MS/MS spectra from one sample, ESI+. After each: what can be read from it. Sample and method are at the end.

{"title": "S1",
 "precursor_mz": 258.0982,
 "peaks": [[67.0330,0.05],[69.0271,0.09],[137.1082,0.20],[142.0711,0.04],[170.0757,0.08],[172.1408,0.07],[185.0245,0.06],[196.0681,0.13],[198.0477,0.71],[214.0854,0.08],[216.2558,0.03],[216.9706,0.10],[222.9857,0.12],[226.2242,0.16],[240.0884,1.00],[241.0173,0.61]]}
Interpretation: Neutral losses: H2O to 240.0884. Fragments with one fitting formula: 137.1082 C8H13N2+. Formula: undetermined. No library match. tR 33.6 min.

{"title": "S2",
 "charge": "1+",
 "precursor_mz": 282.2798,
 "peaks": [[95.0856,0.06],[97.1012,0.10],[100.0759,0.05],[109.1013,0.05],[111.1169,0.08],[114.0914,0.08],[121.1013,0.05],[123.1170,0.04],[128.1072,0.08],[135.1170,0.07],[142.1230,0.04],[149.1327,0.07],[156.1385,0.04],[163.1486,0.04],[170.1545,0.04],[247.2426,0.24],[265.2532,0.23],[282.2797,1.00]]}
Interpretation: A weak lead: FA 18:1 amide, C18H35NO, [M+H]+. tR 33.6 min.
Peaks: m/z 95.0856 C7H11+ loss of C11H25NO; m/z 97.1012 C7H13+ loss of C11H23NO; m/z 100.0759 C5H10NO+ loss of C13H26; m/z 109.1013 C8H13+ loss of C10H23NO; m/z 111.1169 C8H15+ loss of C10H21NO; m/z 114.0914 C6H12NO+ loss of C12H24; m/z 121.1013 C9H13+ loss of C9H23NO; m/z 123.1170 C9H15+ loss of C9H21NO; m/z 128.1072 C7H14NO+ loss of C11H22; m/z 135.1170 C10H15+ loss of C8H21NO; m/z 142.1230 C8H16NO+ loss of C10H20; m/z 149.1327 C11H17+ loss of C7H19NO; m/z 156.1385 C9H18NO+ loss of C9H18; m/z 170.1545 C10H20NO+ loss of C8H16; m/z 247.2426 C18H31+ loss of H2O + NH3; m/z 265.2532 C18H33O+ loss of NH3; m/z 282.2797 C18H36NO+ precursor

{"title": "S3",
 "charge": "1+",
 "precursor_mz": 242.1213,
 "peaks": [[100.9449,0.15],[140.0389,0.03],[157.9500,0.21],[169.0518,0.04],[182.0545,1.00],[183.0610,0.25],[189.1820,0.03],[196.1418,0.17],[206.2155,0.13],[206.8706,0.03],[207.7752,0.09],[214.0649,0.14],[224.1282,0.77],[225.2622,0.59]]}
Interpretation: Tentative composition C12H20NO2S+. A better scan would help confirm this. Much of the strong signal is not assigned to this ion. tR 33.7 min.

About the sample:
Organism or sample type: Homo sapiens
Instrument: LTQ Orbitrap Velos
Strain: HEK293T-ACE2
Treatment: SARS-CoV-2 infection (USA-WA1/2020)
Material: cells
Project: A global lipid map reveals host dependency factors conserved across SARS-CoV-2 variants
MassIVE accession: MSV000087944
